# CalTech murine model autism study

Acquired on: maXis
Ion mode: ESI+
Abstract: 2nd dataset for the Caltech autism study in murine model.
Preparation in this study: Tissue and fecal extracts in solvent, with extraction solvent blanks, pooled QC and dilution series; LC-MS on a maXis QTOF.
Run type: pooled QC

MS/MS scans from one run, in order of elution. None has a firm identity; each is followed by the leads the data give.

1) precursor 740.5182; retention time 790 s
740.519 100 precursor
738.489 9
706.000 15
697.473 33 C37H71NaO8P+ (C2H5N lost)
693.284 8
616.841 10
604.530 9
603.531 19 C37H72NaO4+
601.504 8
600.526 17
599.505 42
595.523 10
580.725 12
578.526 17
577.527 38 C34H74O4P+
577.456 17
560.472 11
428.243 8 C18H39NO8P+
412.737 8
243.209 14
239.238 11 C16H31O+
229.076 9
184.069 15
176.992 12 C3H7NaO5P+
164.008 77 C2H8NNaO4P+
133.097 8
122.106 9
120.965 43
Best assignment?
Tentative composition C39H76NNaO8P+. (p = 0.75)

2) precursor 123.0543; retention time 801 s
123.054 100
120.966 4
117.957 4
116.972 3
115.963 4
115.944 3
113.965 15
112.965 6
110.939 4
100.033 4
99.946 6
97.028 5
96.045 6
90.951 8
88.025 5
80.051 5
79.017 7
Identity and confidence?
Tentative composition C6H7N2O+. A better scan would help confirm this.

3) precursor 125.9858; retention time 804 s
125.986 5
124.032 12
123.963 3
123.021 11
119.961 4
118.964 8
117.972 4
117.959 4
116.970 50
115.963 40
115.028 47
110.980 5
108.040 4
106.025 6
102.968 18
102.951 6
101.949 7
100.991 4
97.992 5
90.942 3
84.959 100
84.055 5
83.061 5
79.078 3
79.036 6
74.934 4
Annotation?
Likely inorganic or metal-containing ion. (p = 0.80)

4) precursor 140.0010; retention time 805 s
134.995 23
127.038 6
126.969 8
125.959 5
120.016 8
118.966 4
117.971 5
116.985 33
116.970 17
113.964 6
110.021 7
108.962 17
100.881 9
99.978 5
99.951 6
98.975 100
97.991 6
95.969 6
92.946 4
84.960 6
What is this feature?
Likely inorganic or metal-containing ion. (p = 0.80)

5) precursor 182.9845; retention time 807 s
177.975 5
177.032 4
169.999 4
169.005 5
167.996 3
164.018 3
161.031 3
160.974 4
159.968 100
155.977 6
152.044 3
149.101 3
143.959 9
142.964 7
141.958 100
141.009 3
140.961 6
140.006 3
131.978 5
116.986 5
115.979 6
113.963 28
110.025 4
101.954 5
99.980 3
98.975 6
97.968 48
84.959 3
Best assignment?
Likely inorganic or metal-containing ion. (p = 0.80)

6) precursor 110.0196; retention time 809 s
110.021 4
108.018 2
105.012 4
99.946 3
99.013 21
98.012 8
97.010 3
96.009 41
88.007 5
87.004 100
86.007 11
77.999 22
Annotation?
Probably not a sample metabolite as such: magnesium adduct ion, MgC2H7O2Na+. (p = 0.81)

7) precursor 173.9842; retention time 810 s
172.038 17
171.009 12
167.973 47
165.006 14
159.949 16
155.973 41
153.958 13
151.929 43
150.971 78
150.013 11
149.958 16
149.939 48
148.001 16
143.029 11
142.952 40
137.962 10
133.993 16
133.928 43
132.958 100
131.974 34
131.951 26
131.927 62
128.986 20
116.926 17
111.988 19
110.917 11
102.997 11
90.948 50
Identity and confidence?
Likely inorganic or metal-containing ion. (p = 0.80)

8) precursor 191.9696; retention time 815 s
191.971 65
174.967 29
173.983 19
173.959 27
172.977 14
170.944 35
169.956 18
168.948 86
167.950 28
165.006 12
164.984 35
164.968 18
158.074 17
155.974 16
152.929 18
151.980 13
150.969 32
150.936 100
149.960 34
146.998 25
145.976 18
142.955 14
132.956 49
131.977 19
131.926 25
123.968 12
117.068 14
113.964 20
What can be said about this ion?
Precursor loses H2O to 173.959, C2H2O to 149.960. Formula: undetermined. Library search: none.

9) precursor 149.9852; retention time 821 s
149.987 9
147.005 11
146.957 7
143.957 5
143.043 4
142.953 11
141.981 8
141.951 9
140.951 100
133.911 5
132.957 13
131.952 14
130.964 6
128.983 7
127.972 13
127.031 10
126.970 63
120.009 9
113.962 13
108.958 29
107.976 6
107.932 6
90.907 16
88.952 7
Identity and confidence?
Likely inorganic or metal-containing ion. A better scan would help confirm this. (p = 0.76)

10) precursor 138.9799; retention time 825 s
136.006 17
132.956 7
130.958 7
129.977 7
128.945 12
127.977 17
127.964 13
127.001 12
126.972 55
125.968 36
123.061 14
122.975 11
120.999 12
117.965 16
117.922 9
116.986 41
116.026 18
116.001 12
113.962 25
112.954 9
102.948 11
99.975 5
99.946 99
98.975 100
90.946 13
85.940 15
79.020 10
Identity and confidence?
Likely inorganic or metal-containing ion. A better scan would help confirm this. (p = 0.77)

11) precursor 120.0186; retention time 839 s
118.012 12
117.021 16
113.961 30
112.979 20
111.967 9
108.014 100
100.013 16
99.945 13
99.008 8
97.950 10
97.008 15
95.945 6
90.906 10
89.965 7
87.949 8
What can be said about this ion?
Precursor loses HF to 100.013. Formula: undetermined. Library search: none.

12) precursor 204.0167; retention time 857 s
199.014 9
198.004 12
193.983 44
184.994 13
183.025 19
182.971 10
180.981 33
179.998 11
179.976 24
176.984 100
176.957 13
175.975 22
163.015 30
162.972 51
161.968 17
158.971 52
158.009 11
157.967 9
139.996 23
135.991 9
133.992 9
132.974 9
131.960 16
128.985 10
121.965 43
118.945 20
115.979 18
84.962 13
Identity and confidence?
Precursor loses C2H5NO2 to 128.985. Formula: undetermined. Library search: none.

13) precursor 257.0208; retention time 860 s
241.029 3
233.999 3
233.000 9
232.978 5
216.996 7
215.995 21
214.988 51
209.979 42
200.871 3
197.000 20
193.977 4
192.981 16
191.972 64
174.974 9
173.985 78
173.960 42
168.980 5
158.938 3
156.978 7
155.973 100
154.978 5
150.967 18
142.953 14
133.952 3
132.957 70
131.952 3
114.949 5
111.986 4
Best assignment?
Likely inorganic or metal-containing ion. (p = 0.80)

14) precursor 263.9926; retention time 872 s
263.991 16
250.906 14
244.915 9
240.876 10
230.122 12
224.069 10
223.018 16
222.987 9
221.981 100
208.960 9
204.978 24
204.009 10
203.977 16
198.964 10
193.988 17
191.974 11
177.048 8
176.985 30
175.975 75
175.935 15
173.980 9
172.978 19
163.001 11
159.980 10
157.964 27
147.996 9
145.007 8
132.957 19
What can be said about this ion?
Precursor loses C2H2O to 221.981. Ranked ion formulas (unconfirmed): C6H8N3O5P2+, score 0.08. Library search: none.

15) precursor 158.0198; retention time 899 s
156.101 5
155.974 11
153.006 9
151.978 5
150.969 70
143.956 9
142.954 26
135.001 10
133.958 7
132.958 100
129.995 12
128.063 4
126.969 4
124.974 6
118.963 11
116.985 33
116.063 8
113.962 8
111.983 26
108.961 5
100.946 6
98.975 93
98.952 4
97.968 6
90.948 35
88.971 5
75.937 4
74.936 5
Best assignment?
Likely inorganic or metal-containing ion. (p = 0.80)

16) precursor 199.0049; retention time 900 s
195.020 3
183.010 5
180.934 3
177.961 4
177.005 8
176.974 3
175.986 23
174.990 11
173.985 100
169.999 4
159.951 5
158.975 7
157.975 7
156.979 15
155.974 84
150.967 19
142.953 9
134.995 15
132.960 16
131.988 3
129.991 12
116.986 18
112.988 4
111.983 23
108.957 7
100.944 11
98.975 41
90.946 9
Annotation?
Likely inorganic or metal-containing ion. (p = 0.80)

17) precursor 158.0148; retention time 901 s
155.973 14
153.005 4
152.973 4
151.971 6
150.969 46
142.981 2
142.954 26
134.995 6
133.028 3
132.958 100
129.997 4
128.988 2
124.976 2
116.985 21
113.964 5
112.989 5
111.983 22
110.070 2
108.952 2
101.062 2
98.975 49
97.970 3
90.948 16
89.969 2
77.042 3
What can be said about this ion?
Likely inorganic or metal-containing ion. (p = 0.80)

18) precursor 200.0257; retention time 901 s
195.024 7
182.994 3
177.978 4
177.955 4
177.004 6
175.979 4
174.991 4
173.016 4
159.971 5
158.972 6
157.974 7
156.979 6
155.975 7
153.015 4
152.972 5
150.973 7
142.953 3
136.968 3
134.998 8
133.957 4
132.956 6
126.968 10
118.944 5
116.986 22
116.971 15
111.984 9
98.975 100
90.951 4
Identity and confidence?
Likely inorganic or metal-containing ion. A better scan would help confirm this. (p = 0.78)
